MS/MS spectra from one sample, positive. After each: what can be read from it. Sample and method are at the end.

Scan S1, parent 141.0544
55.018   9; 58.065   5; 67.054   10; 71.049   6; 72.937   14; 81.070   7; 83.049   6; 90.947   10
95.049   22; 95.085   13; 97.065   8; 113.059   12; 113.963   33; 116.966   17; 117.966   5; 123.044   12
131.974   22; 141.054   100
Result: Losses from the precursor: H2O to 123.044, CO to 113.059, CH2O2 to 95.049, C2H2O3 to 67.054. Fragments with one fitting formula: 123.044 C7H7O2+, 113.059 C6H9O2+, 97.065 C6H9O+, 95.049 C6H7O+, 83.049 C5H7O+, 81.070 C6H9+, 71.049 C4H7O+, 67.054 C5H7+, 55.018 C3H3O+. Formula: undetermined. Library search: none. RT 0.7 min.

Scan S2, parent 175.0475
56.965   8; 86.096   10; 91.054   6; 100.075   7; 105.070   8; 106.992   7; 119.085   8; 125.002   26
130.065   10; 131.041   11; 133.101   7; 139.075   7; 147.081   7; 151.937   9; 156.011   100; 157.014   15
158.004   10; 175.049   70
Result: Composition C7H8N2NaO2+; not identified further. This ion alone may not settle the call. RT 0.7 min.

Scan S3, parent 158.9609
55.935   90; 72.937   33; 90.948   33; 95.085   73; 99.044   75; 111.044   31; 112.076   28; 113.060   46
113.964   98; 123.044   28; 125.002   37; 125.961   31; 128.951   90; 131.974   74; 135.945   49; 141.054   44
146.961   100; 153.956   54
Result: Likely inorganic or metal-containing ion. (p = 0.80). RT 0.7 min.

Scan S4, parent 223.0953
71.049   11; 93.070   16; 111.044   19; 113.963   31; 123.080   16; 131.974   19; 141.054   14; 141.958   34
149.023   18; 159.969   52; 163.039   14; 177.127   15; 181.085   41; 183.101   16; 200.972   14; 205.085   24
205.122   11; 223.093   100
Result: Losses from the precursor: H2O to 205.085, C2H2O to 181.085. Fragments with one fitting formula: 141.054 C7H9O3+, 123.080 C8H11O+, 111.044 C6H7O2+, 93.070 C7H9+, 71.049 C4H7O+. Formula: undetermined. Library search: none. RT 0.7 min.

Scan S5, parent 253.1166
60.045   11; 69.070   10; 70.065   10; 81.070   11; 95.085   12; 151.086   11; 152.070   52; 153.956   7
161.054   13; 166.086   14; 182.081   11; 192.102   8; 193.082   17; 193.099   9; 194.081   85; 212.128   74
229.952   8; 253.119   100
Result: Likely formula C12H16N2O4 ([M+H]+, ion C12H17N2O4+). (p = 0.90). RT 0.7 min.
Chance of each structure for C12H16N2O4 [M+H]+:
- CC(=O)NCc1c(COC(C)=O)cnc(C)c1O (in silico), p=9%
- N-[[3-(acetamidomethoxy)phenoxy]methyl]acetamide, CC(=O)NCOc1cccc(OCNC(C)=O)c1, p=4%
- COC(=O)C1(NC(C)=O)CC(C)C(C)=C(C#N)O1, p=3%
- not listed, p=84%
Fragment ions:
- m/z 60.045 C2H6NO+
- m/z 69.070 C5H9+
- m/z 70.065 C4H8N+
- m/z 81.070 C6H9+
- m/z 95.085 C7H11+
- m/z 151.086 C8H11N2O+
- m/z 152.070 C8H10NO2+
- m/z 166.086 C9H12NO2+ loss of C3H5NO2
- m/z 182.081 C9H12NO3+ loss of C3H5NO
- m/z 192.102 C11H14NO2+ loss of CH3NO2
- m/z 194.081 C10H12NO3+ loss of C2H5NO
- m/z 253.119 precursor

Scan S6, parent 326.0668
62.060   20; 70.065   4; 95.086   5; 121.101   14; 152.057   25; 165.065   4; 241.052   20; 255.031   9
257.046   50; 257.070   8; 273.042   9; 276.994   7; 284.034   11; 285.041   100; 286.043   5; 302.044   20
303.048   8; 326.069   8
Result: Reads as iron adduct ion (FeC13H20NO5+). (p = 0.72). RT 0.7 min.

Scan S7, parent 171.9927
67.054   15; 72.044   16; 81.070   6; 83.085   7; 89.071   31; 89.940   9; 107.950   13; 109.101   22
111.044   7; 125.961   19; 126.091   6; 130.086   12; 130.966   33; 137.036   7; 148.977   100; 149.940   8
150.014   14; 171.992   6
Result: Likely inorganic or metal-containing ion. (p = 0.80). RT 0.7 min.

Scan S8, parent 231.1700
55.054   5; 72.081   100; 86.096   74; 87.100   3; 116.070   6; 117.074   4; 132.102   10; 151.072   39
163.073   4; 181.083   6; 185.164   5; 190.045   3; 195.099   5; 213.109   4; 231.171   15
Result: Likely formula C11H22N2O3 ([M+H]+, ion C11H23N2O3+). (p = 0.99). RT 0.8 min.
Chance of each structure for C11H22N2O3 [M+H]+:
- Valylleucine, CC(C)CC(NC(=O)C(N)C(C)C)C(=O)O, p=14%
- ValylIsoleucine, CCC(C)C(NC(=O)C(N)C(C)C)C(=O)O, p=6%
- not listed, p=80%
Fragment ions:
- m/z 55.054 C4H7+
- m/z 72.081 C4H10N+
- m/z 86.096 C5H12N+
- m/z 116.070 C5H10NO2+
- m/z 132.102 C6H14NO2+ loss of C5H9NO
- m/z 185.164 C10H21N2O+ loss of CH2O2
- m/z 231.171 precursor

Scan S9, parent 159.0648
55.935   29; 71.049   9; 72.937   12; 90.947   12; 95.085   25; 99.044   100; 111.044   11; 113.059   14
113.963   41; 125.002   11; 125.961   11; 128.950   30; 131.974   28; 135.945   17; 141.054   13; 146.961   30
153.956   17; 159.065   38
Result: Best ion formula, uncertain: C7H11O4+. RT 0.8 min.

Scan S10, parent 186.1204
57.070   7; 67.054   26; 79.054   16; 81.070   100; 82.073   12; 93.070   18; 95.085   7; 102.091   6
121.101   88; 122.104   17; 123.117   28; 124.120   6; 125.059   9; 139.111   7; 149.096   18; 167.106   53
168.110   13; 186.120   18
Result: Likely formula C10H16O3 ([M+H]+, ion C10H17O3+). The selected precursor is its M+1 isotope peak. (p = 0.88). RT 0.8 min.

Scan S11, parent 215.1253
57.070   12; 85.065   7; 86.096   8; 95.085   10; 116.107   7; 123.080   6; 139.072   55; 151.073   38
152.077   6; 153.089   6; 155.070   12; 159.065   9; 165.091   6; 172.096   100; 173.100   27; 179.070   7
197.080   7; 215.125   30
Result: Best ion formula, uncertain: C7H15N6O2+. A better scan would help confirm this. RT 0.8 min.

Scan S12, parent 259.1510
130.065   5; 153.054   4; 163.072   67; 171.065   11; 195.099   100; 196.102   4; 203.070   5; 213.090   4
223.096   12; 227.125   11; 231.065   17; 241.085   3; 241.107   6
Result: Likely formula C9H18N6O3 ([M+H]+, ion C9H19N6O3+). A better scan would help confirm this. (p = 0.90). RT 0.9 min.
Chance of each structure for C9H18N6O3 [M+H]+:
- COCNc1nc(NCOC)nc(NCOC)n1, p=41%
- COCNc1nc(N)nc(N(COC)COC)n1, p=22%
- not listed, p=37%
Fragment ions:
- m/z 163.072 C6H7N6+ loss of C3H12O3
- m/z 195.099 C7H11N6O+ loss of C2H8O2
- m/z 227.125 C8H15N6O2+ loss of CH4O

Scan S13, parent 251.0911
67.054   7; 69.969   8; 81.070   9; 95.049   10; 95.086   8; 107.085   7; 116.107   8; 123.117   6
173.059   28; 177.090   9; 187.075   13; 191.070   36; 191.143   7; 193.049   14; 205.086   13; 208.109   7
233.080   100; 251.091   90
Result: Tentatively Citrinin, CC1=C2C(=COC(C)C2C)C(=O)C(C(=O)O)=C1O (C13H14O5, [M+H]+). (p = 0.63). RT 0.9 min.
Chance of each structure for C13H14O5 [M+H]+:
- Citrinin, CC1=C2C(=COC(C)C2C)C(=O)C(C(=O)O)=C1O, p=63%
- not listed, p=37%
Fragment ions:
- m/z 67.054 C5H7+
- m/z 81.070 C6H9+
- m/z 95.049 C6H7O+
- m/z 95.086 C7H11+
- m/z 107.085 C8H11+
- m/z 173.059 C11H9O2+ loss of C2H6O3
- m/z 177.090 C11H13O2+ loss of C2H2O3
- m/z 187.075 C12H11O2+ loss of CH2O2 + H2O
- m/z 191.070 C11H11O3+ loss of C2H4O2
- m/z 193.049 C10H9O4+ loss of C3H6O
- m/z 205.086 C12H13O3+ loss of CH2O2
- m/z 233.080 C13H13O4+ loss of H2O
- m/z 251.091 precursor

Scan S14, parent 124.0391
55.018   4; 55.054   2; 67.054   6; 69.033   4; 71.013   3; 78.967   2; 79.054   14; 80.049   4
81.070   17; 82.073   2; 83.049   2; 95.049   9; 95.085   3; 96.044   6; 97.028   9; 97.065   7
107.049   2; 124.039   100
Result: Composition C6H6NO2+; not identified further. RT 1.0 min.

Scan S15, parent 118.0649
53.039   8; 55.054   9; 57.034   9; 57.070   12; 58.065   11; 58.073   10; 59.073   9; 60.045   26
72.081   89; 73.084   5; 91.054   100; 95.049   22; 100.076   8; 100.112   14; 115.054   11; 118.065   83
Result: Best ion formula, uncertain: C8H8N+. RT 1.0 min.

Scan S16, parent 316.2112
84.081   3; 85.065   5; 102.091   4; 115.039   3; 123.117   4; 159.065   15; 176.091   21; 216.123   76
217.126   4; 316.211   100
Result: Tentatively COC(=O)CCC(=O)OCCN1C(C)(C)CC(O)CC1(C)C (C16H29NO5, [M+H]+). (p = 0.66). RT 1.0 min.
Chance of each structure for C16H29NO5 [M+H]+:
- COC(=O)CCC(=O)OCCN1C(C)(C)CC(O)CC1(C)C, p=66%
- C=C(CC(=O)OC)OOCCN1C(C)(C)CC(O)CC1(C)C, p=6%
- COC(=O)CCC(=O)OCCN1C(C)(C)CCC(O)C1(C)C, p=3%
- not listed, p=25%
Fragment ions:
- m/z 85.065 C5H9O+
- m/z 102.091 C5H12NO+
- m/z 115.039 C5H7O3+
- m/z 123.117 C9H15+
- m/z 159.065 C7H11O4+
- m/z 176.091 C7H14NO4+
- m/z 216.123 C10H18NO4+
- m/z 316.211 precursor

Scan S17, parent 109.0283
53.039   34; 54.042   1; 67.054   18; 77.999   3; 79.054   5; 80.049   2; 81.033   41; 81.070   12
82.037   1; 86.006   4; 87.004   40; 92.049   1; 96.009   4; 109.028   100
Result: Tentatively 5-Hydroxymethyl-2-furancarboxaldehyde, O=Cc1ccc(CO)o1 (C6H6O3, [M+H-H2O]+). RT 1.0 min.

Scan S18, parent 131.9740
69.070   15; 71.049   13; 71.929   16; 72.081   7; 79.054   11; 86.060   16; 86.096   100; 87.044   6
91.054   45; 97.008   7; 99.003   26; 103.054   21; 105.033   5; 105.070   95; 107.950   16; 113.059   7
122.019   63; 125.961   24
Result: Formula: undetermined. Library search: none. RT 1.0 min.

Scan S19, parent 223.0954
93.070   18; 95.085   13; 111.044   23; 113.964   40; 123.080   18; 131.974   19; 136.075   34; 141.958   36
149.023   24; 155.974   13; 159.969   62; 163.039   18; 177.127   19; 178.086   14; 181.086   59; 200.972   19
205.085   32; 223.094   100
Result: Losses from the precursor: H2O to 205.085, C2H2O to 181.086. Fragments with one fitting formula: 123.080 C8H11O+, 111.044 C6H7O2+, 95.085 C7H11+, 93.070 C7H9+. Formula: undetermined. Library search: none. RT 1.1 min.

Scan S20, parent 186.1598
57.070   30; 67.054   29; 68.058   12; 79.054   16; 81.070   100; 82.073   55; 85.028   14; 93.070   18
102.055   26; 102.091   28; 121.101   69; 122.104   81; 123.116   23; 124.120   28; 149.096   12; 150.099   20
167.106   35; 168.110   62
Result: Fragments with one fitting formula: 102.091 C5H12NO+, 81.070 C6H9+, 67.054 C5H7+, 57.070 C4H9+. Formula: undetermined. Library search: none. RT 1.1 min.

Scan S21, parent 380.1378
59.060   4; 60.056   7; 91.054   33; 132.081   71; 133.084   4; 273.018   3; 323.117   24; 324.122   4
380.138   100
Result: Likely Benzomalvin B, CN1C(=O)c2ccccc2-n2c(nc3ccccc3c2=O)C1=Cc1ccccc1 (C24H17N3O2, [M+H]+). (p = 0.71). RT 1.1 min.
Chance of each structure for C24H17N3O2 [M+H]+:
- Benzomalvin B, CN1C(=O)c2ccccc2-n2c(nc3ccccc3c2=O)C1=Cc1ccccc1, p=71%
- not listed, p=29%
Fragment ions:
- m/z 59.060 C2H7N2+
- m/z 91.054 C7H7+ benzyl/tropylium
- m/z 132.081 C9H10N+
- m/z 323.117 C22H15N2O+ loss of C2H3NO
- m/z 380.138 precursor

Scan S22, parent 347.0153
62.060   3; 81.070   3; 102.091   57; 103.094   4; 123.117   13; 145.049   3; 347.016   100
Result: Fragments with one fitting formula: 123.117 C9H15+, 102.091 C5H12NO+, 81.070 C6H9+, 62.060 C2H8NO+. Formula: undetermined. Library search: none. RT 1.1 min.

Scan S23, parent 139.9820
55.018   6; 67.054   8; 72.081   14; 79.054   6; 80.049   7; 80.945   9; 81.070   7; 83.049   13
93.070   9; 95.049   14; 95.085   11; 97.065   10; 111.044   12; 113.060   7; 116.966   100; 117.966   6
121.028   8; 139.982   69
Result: Formula: undetermined. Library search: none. RT 1.1 min.

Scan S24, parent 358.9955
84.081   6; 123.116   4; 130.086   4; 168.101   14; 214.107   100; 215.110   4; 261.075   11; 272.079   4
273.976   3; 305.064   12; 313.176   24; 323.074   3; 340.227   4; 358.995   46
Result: Best ion formula, uncertain: C12H14Cl2KN2O4+. This ion alone may not settle the call. Some main peaks are unassigned, so the spectrum may be mixed. RT 1.1 min.

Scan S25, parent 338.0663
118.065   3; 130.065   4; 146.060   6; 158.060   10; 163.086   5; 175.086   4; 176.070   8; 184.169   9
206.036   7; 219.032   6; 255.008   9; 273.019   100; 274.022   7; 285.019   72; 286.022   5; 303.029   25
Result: Likely formula C12H14Cl2N2O4 ([M+NH4]+, ion C12H18Cl2N3O4+). Likely class: Benzene and substituted derivatives. (p = 0.86). RT 1.1 min.
Chance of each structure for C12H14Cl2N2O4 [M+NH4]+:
- NC(=O)c1ccc(C(O)C(CO)NC(=O)C(Cl)Cl)cc1, p=18%
- O=CNc1ccc(C(O)C(CO)NC(=O)C(Cl)Cl)cc1 (in silico), p=12%
- not listed, p=70%
Fragment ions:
- m/z 146.060 C9H8NO+
- m/z 158.060 C10H8NO+
- m/z 163.086 C9H11N2O+
- m/z 175.086 C10H11N2O+
- m/z 176.070 C10H10NO2+
- m/z 206.036 C11H9ClNO+
- m/z 219.032 C11H8ClN2O+
- m/z 255.008 C11H9Cl2N2O+ loss of CH9NO3
- m/z 273.019 C11H11Cl2N2O2+ loss of CH7NO2
- m/z 285.019 C12H11Cl2N2O2+ loss of 2 H2O + NH3
- m/z 303.029 C12H13Cl2N2O3+ loss of H2O + NH3

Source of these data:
Source: Alternaria
Acquired on: Q Exactive
Sample metadata: method: C18 reverse phase, positive ESI, Q Exactive; material: fungal culture extract; extract: ethyl acetate; time: 3 weeks
Data set: Chemical and Genetic Fungal Diversity
Tags: LCMS, ALTERNARIA
